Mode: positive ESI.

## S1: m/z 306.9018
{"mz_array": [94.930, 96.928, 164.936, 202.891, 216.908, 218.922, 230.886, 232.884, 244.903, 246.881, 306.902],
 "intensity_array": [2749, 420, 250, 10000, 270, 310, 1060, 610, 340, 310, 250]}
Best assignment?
Reads as inorganic or metal-containing ion. CE 27.5.

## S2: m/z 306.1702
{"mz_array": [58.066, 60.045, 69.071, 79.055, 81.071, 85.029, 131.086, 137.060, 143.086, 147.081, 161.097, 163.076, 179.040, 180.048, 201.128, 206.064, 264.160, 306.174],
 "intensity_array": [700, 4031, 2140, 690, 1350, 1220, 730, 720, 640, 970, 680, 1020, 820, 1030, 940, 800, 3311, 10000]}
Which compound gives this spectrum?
Mass differences fit C2H2O to 264.160. Low-mass fragments fit 147.081 C10H11O+, 143.086 C11H11+, 137.060 C8H9O2+, 131.086 C10H11+, 85.029 C4H5O2+, 81.071 C6H9+. Formula: undetermined. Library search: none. CE 27.5.

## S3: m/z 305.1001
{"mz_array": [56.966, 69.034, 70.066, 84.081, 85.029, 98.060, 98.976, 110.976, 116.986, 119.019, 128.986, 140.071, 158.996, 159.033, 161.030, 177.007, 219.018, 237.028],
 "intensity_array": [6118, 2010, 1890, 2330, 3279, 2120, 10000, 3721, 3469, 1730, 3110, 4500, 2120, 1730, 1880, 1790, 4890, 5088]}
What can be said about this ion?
Low-mass fragments fit 140.071 C7H10NO2+, 98.060 C5H8NO+, 85.029 C4H5O2+, 84.081 C5H10N+, 70.066 C4H8N+, 69.034 C4H5O+. Often a marker: 84.081 (lysine or pipecolate immonium), 70.066 (proline immonium); isomers are possible. Formula: undetermined. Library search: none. CE 27.5.

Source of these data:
Organism listed for the study: Helianthus annuus
Instrument: Q Exactive
Project: Reference metabolome of Helianthus annuus, several tissues, redundant spectra removed
